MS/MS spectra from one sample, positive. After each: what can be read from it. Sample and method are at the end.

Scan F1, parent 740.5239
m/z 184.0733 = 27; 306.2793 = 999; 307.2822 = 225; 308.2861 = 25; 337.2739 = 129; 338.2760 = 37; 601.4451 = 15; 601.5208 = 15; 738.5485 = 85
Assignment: Likely LNAPE 18:2/N-18:2, CCCCCC=CCC=CCCCCCCCC(=O)NCCOP(=O)(O)OCC(O)COC(=O)CCCCCCCC=CCC=CCCCCC or a close isomer (C41H74NO8P, [M+H]+). Class: Glycerophospholipids. Observed at 9.9 min.
Candidates for C41H74NO8P [M+H]+, with the chance of each: LNAPE 18:2/N-18:2, CCCCCC=CCC=CCCCCCCCC(=O)NCCOP(=O)(O)OCC(O)COC(=O)CCCCCCCC=CCC=CCCCCC, p=0.73; none of these, p=0.27

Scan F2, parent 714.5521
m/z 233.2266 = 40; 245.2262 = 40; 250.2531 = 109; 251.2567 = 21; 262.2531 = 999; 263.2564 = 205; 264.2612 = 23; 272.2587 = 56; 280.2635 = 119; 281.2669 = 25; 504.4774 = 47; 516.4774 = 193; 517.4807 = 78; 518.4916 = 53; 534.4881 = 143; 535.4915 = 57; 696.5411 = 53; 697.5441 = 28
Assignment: Peaks explained: 534.4881 C34H64NO3+, 516.4774 C34H62NO2+, 280.2635 C18H34NO+, 262.2531 C18H32N+. A weak lead: HexCer 34:2;O3, C40H75NO9, [M+H]+. Observed at 10.0 min.

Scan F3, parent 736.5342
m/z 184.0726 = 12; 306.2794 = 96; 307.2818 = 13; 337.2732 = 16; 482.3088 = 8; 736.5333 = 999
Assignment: Likely formula C40H75NO9 ([M+Na]+, ion C40H75NNaO9+). A better scan would help confirm this. Observed at 10.0 min.

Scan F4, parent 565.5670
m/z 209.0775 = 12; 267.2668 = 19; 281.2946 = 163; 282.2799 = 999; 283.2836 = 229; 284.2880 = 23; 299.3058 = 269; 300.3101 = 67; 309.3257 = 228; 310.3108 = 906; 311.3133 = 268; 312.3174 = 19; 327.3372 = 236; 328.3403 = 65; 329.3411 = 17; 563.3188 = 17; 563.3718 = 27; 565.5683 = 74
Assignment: [M+H]+ of C36H72N2O2; a weak lead is N-[2-(hexadecanoylamino)ethyl]octadecanamide, CCCCCCCCCCCCCCCCCC(=O)NCCNC(=O)CCCCCCCCCCCCCCC or something close to it. Class: Fatty Acyls. Observed at 10.1 min.
Candidates for C36H72N2O2 [M+H]+, with the chance of each: N-[2-(hexadecanoylamino)ethyl]octadecanamide, CCCCCCCCCCCCCCCCCC(=O)NCCNC(=O)CCCCCCCCCCCCCCC, p=0.49; none of these, p=0.51

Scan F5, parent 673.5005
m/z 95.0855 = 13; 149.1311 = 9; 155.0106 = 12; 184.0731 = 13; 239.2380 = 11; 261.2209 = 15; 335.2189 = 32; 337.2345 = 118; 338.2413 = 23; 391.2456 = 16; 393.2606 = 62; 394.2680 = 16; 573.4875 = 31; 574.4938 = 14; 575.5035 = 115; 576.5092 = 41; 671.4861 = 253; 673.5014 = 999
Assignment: Ion formula probably C39H70NaO7+. Observed at 10.1 min.

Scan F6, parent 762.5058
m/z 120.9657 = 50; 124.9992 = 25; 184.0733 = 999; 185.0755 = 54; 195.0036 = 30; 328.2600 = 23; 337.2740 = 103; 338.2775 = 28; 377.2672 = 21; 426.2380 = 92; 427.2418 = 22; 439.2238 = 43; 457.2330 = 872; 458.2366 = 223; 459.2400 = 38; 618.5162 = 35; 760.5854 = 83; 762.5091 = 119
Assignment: Assigned ions: 439.2238 C23H36O6P+, 426.2380 C20H38NNaO5P+, 337.2740 C21H37O3+. The ion is C41H74NNaO8P+. Observed at 10.2 min.

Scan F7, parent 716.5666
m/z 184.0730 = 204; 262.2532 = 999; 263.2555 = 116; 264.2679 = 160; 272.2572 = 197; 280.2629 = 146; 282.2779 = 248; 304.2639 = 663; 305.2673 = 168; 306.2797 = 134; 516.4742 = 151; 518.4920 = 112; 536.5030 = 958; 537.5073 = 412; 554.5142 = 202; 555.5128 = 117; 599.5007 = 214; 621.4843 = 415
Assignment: Likely formula C40H77NO9 ([M+H]+, ion C40H78NO9+). Observed at 10.2 min.

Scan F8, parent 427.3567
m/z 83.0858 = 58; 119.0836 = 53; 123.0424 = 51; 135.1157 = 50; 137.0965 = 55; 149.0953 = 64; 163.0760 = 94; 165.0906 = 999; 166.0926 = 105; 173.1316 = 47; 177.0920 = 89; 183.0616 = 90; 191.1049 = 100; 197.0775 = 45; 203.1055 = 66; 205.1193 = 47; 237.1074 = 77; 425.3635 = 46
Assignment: Fragments: 203.1055 C13H15O2+, 165.0906 C10H13O2+, 163.0760 C10H11O2+, 149.0953 C10H13O+, 137.0965 C9H13O+, 83.0858 C6H11+. Likely formula C29H46O2 ([M+H]+, ion C29H47O2+). Class: Prenol lipids. Observed at 10.3 min.
Candidates for C29H46O2 [M+H]+, with the chance of each: CC(C)=CCCC(C)=CCCC(C)CCCC1(C)CCc2c(C)c(O)c(C)c(C)c2O1, p=0.15; C=CC(C(C)CCC=C(C)CCCC(C)C)C1(C)CCc2c(C)c(O)c(C)c(C)c2O1, p=0.04; CC(C)=CCCC(C)CCCC(C)=CCCC1(C)CCc2c(C)c(O)c(C)c(C)c2O1 (in silico), p=0.04; none of these, p=0.77

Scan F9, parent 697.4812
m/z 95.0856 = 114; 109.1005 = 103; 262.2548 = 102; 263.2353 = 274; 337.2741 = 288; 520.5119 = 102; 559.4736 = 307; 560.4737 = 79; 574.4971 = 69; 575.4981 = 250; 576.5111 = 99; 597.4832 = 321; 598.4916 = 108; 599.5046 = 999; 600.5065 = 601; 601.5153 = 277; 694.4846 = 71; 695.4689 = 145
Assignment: Fragment formulas: 599.5046 C39H67O4+, 559.4736 C36H63O4+. Likely formula C39H69O8P ([M+H]+, ion C39H70O8P+). Observed at 10.4 min.

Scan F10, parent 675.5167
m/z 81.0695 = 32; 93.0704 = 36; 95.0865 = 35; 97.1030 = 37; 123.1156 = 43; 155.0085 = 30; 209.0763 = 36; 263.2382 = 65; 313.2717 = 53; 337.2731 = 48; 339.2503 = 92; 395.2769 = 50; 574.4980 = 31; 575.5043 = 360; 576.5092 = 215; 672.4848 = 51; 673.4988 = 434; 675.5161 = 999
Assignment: Ion formula probably C39H72NaO7+. Observed at 10.4 min.

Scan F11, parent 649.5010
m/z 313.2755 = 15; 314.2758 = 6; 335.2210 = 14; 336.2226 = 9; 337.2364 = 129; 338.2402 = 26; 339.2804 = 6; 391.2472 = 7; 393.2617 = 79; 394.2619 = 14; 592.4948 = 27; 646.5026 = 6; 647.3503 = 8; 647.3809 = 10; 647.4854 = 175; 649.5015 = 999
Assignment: Ion formula probably C37H70NaO7+. Observed at 10.4 min.

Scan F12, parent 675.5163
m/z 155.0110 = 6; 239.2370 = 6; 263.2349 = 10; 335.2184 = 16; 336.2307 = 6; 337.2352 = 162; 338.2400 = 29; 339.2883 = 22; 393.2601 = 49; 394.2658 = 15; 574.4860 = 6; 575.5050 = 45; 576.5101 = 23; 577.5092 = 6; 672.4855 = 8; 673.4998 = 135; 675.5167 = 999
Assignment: Peaks explained: 393.2601 C21H38NaO5+, 339.2883 C21H39O3+, 337.2352 C18H34NaO4+. Ion formula probably C39H72NaO7+. Observed at 10.5 min.

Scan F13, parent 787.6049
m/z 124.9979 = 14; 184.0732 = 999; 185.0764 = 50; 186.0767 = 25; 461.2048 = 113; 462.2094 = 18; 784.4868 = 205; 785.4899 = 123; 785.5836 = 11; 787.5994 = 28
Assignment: The ion is C44H85NO8P+. Class: Glycerophospholipids. The selected precursor is its M+1 isotope peak. Observed at 10.5 min.

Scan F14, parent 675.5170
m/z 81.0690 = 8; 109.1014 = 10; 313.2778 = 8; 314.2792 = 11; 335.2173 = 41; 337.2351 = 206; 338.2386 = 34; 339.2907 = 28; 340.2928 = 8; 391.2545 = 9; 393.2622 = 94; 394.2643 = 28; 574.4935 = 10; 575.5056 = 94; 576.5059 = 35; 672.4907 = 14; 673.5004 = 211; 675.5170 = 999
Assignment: The ion is C39H72NaO7+. Observed at 10.5 min.

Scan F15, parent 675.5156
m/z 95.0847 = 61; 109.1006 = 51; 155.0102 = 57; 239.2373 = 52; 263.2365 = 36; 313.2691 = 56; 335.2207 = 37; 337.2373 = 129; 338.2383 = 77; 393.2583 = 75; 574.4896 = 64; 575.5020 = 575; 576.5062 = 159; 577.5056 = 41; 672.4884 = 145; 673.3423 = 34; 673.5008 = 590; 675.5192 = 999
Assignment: The ion is C39H72NaO7+. Observed at 10.5 min.

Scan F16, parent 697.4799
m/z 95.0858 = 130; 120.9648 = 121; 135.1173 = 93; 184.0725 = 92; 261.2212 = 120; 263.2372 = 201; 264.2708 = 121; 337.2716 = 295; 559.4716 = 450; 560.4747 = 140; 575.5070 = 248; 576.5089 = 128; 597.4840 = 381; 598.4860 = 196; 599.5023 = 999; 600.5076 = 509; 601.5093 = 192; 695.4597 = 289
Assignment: The ion is C39H70O8P+. A better scan would help confirm this. Observed at 10.6 min.

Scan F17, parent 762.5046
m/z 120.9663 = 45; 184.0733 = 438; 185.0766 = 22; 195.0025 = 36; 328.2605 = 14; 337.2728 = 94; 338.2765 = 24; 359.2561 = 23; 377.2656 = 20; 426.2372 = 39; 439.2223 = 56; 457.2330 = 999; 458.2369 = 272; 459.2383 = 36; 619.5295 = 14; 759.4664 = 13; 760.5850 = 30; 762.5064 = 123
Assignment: [M+Na]+ of C41H74NO8P; a weak lead is LNAPE 18:2/N-18:2, CCCCCC=CCC=CCCCCCCCC(=O)NCCOP(=O)(O)OCC(O)COC(=O)CCCCCCCC=CCC=CCCCCC or something close to it. Class: Glycerophospholipids. Observed at 10.6 min.
Candidates for C41H74NO8P [M+Na]+, with the chance of each: LNAPE 18:2/N-18:2, CCCCCC=CCC=CCCCCCCCC(=O)NCCOP(=O)(O)OCC(O)COC(=O)CCCCCCCC=CCC=CCCCCC, p=0.67; none of these, p=0.33

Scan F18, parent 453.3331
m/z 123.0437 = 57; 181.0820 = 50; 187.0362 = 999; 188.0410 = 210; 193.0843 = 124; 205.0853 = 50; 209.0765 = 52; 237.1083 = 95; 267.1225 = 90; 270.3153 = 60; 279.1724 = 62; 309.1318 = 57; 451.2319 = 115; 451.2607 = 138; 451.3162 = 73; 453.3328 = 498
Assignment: Ion formula probably C28H46NaO3+. Another ion of the same compound would help confirm this. Observed at 10.6 min.

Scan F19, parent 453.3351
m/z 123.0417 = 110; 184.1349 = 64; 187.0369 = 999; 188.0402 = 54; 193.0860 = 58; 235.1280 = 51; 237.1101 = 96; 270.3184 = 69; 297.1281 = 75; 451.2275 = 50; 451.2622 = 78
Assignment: Ion formula probably C28H46NaO3+. Another ion of the same compound would help confirm this. Observed at 10.6 min.

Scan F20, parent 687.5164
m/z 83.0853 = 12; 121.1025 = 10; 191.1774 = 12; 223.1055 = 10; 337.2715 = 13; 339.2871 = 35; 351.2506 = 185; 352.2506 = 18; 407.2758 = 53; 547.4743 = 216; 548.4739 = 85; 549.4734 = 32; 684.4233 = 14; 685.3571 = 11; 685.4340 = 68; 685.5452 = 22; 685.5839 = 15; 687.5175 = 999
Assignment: Ion formula probably C40H72NaO7+. Another ion of the same compound would help confirm this. Observed at 10.7 min.

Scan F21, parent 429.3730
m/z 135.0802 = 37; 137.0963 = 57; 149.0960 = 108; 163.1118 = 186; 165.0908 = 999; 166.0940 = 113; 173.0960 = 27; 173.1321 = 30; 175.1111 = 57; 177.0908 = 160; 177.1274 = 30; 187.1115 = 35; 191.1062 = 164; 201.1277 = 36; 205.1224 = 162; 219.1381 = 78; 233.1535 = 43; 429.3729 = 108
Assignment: Likely formula C29H48O2 ([M+H]+, ion C29H49O2+). Class: Prenol lipids. Observed at 10.7 min.
Candidates for C29H48O2 [M+H]+, with the chance of each: C=C(C)CCCC(C)CCCC(C)CCCC1(C)CCc2c(C)c(O)c(C)c(C)c2O1, p=0.30; C=C(C)C(CCC(C)CCCC(C)C)CCC1(C)CCc2c(C)c(O)c(C)c(C)c2O1, p=0.03; none of these, p=0.67

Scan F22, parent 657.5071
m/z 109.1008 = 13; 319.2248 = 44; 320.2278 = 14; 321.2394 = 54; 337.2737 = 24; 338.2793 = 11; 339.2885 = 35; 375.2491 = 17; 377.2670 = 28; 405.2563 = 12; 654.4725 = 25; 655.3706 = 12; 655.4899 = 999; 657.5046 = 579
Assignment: Assigned ions: 321.2394 C18H34NaO3+, 319.2248 C18H32NaO3+. The ion is C39H70NaO6+. Observed at 10.8 min.

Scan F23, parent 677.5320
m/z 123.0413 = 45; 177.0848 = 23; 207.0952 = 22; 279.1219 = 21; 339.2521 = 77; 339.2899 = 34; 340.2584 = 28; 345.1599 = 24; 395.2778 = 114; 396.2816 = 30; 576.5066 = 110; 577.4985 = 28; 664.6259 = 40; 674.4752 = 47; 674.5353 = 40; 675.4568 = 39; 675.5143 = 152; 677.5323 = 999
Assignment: Assigned ions: 339.2899 C21H39O3+, 339.2521 C20H35O4+, 123.0413 C5H8NaO2+. Ion formula probably C39H74NaO7+. Observed at 10.8 min.

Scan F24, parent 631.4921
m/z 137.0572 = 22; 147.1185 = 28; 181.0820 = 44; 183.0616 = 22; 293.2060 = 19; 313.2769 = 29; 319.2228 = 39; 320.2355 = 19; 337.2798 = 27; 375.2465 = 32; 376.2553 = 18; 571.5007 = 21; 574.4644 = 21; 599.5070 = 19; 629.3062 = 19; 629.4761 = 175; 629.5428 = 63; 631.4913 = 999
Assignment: The ion is C37H68NaO6+. A better scan would help confirm this. Observed at 10.8 min.

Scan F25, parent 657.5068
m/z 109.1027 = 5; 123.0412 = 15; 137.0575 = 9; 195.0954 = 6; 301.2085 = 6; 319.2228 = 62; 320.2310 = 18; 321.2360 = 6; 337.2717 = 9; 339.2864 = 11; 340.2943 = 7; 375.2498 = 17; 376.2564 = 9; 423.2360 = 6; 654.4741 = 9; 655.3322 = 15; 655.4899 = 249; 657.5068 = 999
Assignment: Fragment formulas: 375.2498 C21H36NaO4+, 339.2864 C19H40NaO3+, 123.0412 C5H8NaO2+. The ion is C39H70NaO6+. Observed at 10.9 min.

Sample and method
Source given for the study: food metagenome
Instrument: maXis
Preparation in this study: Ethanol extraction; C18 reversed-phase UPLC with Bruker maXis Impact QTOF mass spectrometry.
Study design: Untargeted metabolomics of food samples from a human diet study, extracted with ethanol and analysed by LC-MS on a QTOF instrument.
Material: food
Extract: ethanol
Method: C18 RP-UPLC, Bruker maXis Impact QTOF
Project: ONR - Human Diet - QTOF
Keywords: food
